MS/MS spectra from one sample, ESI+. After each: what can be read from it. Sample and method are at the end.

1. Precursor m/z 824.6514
146.9821 (758) "C2H5NaO4P+"
184.0737 (67)
619.6036 (513) "C41H79O3+"
640.6017 (120) "C41H79NNaO2+"
641.5903 (323) "C43H77O3+"
764.5922 (48) "C43H84NNaO6P+ (loss of C3H8O)"
765.5790 (1000) "C43H83NaO7P+ (loss of C3H9N)"
824.6542 (113) "C46H92NNaO7P+ precursor"
Best ion formula, uncertain: C46H92NNaO7P+. Class: Glycerophospholipids. (p = 0.64). RT = 24.1 min

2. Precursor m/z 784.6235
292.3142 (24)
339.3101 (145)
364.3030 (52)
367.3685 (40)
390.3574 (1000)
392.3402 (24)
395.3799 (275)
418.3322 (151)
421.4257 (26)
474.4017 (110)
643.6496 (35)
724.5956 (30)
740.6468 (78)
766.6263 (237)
Best ion formula, uncertain: C45H87NO7P+. This scan alone may not settle the call. RT = 24.1 min

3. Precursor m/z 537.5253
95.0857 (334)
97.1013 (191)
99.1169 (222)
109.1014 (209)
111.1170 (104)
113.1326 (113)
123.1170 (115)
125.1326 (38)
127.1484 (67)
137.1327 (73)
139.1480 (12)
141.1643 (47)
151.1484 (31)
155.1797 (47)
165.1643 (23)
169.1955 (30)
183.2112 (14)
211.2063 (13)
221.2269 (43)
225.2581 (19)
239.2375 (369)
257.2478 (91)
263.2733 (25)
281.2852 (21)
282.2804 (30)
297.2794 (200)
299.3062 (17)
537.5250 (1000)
Candidate ion formulas, none certain: C35H69O3+, score 0.90. The first would be C35H68O3 as [M+H]+. Under C35H69O3+: assigned ions: 297.2794 C19H37O2+, 281.2852 C19H37O+, 263.2733 C19H35+, 257.2478 C16H33O2+, 239.2375 C16H31O+, 225.2581 C16H33+, 221.2269 C16H29+, 169.1955 C12H25+, 165.1643 C12H21+, 155.1797 C11H23+, 151.1484 C11H19+, 141.1643 C10H21+, 137.1327 C10H17+, 127.1484 C9H19+, 125.1326 C9H17+, 123.1170 C9H15+, 113.1326 C8H17+, 111.1170 C8H15+, 109.1014 C8H13+, 99.1169 C7H15+, 97.1013 C7H13+, 95.0857 C7H11+. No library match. RT = 24.4 min

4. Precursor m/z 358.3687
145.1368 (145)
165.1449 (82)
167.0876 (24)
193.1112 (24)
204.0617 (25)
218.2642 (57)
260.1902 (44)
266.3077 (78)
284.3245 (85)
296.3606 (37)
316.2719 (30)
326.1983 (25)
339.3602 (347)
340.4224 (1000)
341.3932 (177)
Best ion formula, uncertain: C22H48NO2+. This scan alone may not settle the call. Some main peaks are unassigned, so the spectrum may be mixed. RT = 24.2 min

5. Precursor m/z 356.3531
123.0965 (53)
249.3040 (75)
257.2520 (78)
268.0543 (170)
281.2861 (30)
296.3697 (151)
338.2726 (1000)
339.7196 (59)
Best ion formula, uncertain: C22H46NO2+. Some main peaks are unassigned, so the spectrum may be mixed. RT = 24.3 min

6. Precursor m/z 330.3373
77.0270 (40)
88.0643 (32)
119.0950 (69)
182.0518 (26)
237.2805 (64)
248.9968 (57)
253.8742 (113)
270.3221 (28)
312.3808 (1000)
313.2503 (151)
Best ion formula, uncertain: C20H44NO2+. Some main peaks are unassigned, so the spectrum may be mixed. RT = 24.3 min

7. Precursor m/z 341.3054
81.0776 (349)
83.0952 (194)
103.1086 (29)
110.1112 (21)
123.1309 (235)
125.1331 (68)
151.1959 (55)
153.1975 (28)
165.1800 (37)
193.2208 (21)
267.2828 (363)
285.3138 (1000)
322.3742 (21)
Ion formula C21H41O3+; adduct and structure open. This scan alone may not settle the call. Some main peaks are unassigned, so the spectrum may be mixed. RT = 24.5 min

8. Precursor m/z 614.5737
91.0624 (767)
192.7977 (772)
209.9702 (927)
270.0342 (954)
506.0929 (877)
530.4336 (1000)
Best ion formula, uncertain: C37H76NO5+. This scan alone may not settle the call. RT = 24.4 min

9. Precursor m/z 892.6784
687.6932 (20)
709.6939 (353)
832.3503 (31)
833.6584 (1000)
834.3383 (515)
Ion formula C50H96NNaO8P+; adduct and structure open. This scan alone may not settle the call. RT = 24.3 min

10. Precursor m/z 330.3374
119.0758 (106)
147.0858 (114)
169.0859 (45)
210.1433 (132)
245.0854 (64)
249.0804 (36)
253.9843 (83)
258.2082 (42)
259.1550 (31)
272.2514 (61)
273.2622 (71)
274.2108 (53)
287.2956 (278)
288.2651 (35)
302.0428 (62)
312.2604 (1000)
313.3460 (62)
Best ion formula, uncertain: C20H44NO2+. Some main peaks are unassigned, so the spectrum may be mixed. RT = 24.5 min

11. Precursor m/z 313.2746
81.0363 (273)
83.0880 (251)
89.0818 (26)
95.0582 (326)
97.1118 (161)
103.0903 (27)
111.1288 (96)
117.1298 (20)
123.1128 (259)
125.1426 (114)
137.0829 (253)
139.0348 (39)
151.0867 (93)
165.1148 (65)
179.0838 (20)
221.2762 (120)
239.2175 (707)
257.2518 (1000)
Ion formula C19H37O3+; adduct and structure open. This scan alone may not settle the call. Some main peaks are unassigned, so the spectrum may be mixed. RT = 24.4 min

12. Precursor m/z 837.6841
92.9658 (106)
93.0772 (24)
146.9823 (128) "C2H5NaO4P+"
614.6238 (21)
632.6353 (25)
654.6181 (1000)
778.6108 (461) "C44H86NNaO6P+ (loss of C3H9N)"
837.6902 (481) "C47H95N2NaO6P+ precursor"
Probably SM 42:1;O2, C47H95N2O6P, as [M+Na]+. (p = 0.82). RT = 24.6 min

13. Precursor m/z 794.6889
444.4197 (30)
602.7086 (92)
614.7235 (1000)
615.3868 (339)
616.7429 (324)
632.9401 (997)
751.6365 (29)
Ion formula C48H92NO7+; adduct and structure open. This scan alone may not settle the call. Some main peaks are unassigned, so the spectrum may be mixed. RT = 24.6 min

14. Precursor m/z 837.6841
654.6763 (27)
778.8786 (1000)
Ion formula C47H95N2NaO6P+; adduct and structure open. This scan alone may not settle the call. RT = 24.6 min

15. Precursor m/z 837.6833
146.9822 (146) "C2H5NaO4P+"
614.6251 (24)
632.6361 (25)
654.6180 (1000)
655.6205 (56)
778.6110 (472) "C44H86NNaO6P+ (loss of C3H9N)"
779.6141 (31)
837.6840 (48) "C47H95N2NaO6P+ precursor"
Probably SM 42:1;O2, C47H95N2O6P, as [M+Na]+. (p = 0.83). RT = 24.4 min

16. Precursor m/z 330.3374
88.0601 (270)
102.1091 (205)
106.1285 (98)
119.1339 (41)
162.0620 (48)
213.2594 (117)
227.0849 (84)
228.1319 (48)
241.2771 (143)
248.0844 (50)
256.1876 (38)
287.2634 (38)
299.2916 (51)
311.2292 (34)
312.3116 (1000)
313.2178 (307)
Best ion formula, uncertain: C20H44NO2+. This scan alone may not settle the call. Some main peaks are unassigned, so the spectrum may be mixed. RT = 24.1 min

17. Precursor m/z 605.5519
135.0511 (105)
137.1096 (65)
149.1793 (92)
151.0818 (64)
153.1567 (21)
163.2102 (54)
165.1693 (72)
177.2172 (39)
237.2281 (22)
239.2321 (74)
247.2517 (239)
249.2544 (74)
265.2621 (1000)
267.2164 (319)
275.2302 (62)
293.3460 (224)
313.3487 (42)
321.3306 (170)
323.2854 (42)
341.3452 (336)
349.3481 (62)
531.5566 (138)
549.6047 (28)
Ion formula C39H73O4+; adduct and structure open. This scan alone may not settle the call. Some main peaks are unassigned, so the spectrum may be mixed. RT = 24.4 min

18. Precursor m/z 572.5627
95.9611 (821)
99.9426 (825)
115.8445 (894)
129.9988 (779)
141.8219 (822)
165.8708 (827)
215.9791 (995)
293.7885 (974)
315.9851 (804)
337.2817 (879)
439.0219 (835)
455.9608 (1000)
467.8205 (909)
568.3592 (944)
Likely inorganic or metal-containing ion. (p = 0.65). RT = 24.5 min

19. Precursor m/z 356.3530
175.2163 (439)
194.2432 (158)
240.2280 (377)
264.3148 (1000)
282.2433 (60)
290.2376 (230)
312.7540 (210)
Ion formula C22H46NO2+; adduct and structure open. RT = 24.1 min

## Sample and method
Species: Homo sapiens
MS platform: LTQ Orbitrap Velos
Run details: strain: HEK293T; time: 48 h; treatment: viral protein NSP4 plasmid; material: cells
Dataset: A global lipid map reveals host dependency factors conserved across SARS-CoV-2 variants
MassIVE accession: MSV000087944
